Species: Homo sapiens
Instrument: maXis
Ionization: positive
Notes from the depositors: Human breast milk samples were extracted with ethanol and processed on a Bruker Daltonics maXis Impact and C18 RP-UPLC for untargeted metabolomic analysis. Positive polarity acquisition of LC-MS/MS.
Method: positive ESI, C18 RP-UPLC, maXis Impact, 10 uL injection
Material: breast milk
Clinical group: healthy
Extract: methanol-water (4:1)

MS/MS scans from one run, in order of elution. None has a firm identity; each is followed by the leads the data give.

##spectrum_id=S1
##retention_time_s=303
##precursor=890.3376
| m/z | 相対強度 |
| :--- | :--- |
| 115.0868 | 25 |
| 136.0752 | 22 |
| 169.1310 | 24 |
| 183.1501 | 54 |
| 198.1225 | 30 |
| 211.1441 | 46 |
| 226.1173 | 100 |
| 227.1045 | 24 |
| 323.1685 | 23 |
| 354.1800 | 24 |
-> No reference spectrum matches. Formula: undetermined. Low-mass fragments fit 115.0868 C5H11N2O+.

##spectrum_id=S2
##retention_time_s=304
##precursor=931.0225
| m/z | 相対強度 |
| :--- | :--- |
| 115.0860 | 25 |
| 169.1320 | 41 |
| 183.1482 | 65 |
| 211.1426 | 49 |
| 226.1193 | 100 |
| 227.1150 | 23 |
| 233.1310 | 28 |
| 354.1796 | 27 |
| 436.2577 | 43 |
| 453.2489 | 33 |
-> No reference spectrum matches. Formula: undetermined. Low-mass fragments fit 115.0860 C5H11N2O+.

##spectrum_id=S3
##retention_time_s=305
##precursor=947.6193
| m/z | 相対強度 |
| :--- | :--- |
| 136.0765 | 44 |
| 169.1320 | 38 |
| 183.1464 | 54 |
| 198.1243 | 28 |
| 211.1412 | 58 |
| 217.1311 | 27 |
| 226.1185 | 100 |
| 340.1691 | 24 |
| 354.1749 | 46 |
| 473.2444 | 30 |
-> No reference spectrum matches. Formula: undetermined.

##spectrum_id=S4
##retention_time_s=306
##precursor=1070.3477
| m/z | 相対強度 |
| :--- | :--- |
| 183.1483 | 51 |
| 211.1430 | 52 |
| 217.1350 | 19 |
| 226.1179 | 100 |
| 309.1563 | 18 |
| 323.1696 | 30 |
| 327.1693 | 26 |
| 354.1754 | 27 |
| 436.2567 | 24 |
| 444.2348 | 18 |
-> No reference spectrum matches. Formula: undetermined.

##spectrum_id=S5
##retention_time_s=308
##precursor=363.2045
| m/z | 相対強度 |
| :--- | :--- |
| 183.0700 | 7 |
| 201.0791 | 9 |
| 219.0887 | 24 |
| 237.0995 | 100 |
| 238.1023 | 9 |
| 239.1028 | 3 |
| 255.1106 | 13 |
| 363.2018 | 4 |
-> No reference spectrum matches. Ranked ion formulas (unconfirmed): C21H28N2NaO2+ (73% of fragment height).

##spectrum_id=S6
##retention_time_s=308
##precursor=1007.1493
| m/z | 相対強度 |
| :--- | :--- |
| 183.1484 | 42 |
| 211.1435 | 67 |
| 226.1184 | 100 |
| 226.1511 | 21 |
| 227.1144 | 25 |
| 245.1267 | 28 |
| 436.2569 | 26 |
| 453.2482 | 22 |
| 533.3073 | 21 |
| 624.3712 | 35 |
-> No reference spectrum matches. Formula: undetermined.

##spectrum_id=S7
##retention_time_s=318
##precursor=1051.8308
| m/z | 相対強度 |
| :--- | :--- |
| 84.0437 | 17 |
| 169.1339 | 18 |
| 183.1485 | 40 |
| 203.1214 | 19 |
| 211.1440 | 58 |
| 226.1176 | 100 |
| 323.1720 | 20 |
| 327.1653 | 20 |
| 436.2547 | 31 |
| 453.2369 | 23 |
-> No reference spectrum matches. Formula: undetermined. Low-mass fragments fit 169.1339 C9H17N2O+, 84.0437 C4H6NO+. Commonly read as 84.0437 (glutamate or glutamine fragment), though other structures fit.

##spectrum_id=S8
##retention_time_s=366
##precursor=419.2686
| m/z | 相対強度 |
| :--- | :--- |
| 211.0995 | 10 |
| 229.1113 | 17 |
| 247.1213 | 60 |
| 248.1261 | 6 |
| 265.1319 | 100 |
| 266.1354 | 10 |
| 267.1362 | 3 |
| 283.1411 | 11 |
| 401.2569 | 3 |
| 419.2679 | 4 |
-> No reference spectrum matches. Ranked ion formulas (unconfirmed): C19H39N4O4S+ (76% of fragment height).

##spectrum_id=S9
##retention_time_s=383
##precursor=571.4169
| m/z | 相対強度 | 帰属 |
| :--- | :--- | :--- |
| 112.0321 | 4 |  |
| 184.0704 | 16 |  |
| 185.0721 | 4 |  |
| 266.1298 | 3 |  |
| 297.2030 | 100 | C15H30NaO4+ |
| 298.2040 | 21 |  |
| 313.2748 | 3 |  |
| 389.2185 | 3 |  |
| 413.1750 | 3 |  |
| 509.2024 | 4 |  |
-> Ion formula C30H60NaO8+; adduct and structure open. A better scan would help confirm this.

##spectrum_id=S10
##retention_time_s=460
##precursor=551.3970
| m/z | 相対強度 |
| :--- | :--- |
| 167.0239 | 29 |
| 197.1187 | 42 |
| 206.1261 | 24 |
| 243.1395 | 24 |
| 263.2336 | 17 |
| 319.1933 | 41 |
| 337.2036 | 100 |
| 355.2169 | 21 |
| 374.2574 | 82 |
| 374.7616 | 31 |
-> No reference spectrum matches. Formula: undetermined.

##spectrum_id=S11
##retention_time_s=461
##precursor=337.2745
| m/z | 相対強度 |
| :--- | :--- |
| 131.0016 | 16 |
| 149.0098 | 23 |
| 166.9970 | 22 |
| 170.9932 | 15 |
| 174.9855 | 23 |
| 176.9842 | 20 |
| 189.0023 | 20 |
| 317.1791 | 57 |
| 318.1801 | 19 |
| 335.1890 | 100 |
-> Ion formula probably C21H37O3+. A better scan would help confirm this. Some main peaks are unassigned, so the spectrum may be mixed.

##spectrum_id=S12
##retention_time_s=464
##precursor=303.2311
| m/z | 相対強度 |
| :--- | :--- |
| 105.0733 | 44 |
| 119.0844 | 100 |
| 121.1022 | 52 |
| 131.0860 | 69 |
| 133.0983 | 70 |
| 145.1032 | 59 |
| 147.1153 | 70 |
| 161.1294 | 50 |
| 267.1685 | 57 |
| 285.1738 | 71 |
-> Ion formula C20H31O2+; adduct and structure open.

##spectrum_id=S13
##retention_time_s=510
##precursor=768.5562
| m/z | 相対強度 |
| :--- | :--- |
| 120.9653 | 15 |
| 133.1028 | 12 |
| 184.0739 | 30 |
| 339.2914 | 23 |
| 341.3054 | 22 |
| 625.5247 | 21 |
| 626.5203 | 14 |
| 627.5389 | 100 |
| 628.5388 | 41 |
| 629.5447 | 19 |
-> Ion formula C43H79NO8P+; adduct and structure open.

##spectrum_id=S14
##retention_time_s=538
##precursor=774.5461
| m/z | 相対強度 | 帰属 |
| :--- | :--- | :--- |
| 105.0749 | 4 |  |
| 184.0744 | 100 | C12H10NO+ |
| 185.0769 | 11 |  |
| 385.2750 | 35 |  |
| 386.2739 | 14 |  |
| 389.3021 | 5 | C25H41O3+ |
| 390.2754 | 5 | C20H41NO4P+ |
| 629.5593 | 5 |  |
| 630.5508 | 7 |  |
| 731.5116 | 4 |  |
-> Ion formula C45H77NO7P+; adduct and structure open. Likely class: Glycerophospholipids. A better scan would help confirm this.

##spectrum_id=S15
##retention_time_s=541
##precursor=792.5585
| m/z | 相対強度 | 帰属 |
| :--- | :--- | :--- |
| 184.0730 | 100 | C5H15NO4P+ |
| 339.2873 | 10 | C21H39O3+ |
| 604.5379 | 45 |  |
| 605.5502 | 30 | C39H73O4+ |
| 606.5536 | 11 |  |
| 650.5288 | 8 | C39H73NO4P+ |
| 651.5422 | 36 |  |
| 652.5413 | 10 | C39H75NO4P+ |
| 653.5483 | 31 | C43H73O4+ |
| 654.5604 | 19 |  |
-> Ion formula probably C45H79NO8P+. A better scan would help confirm this.
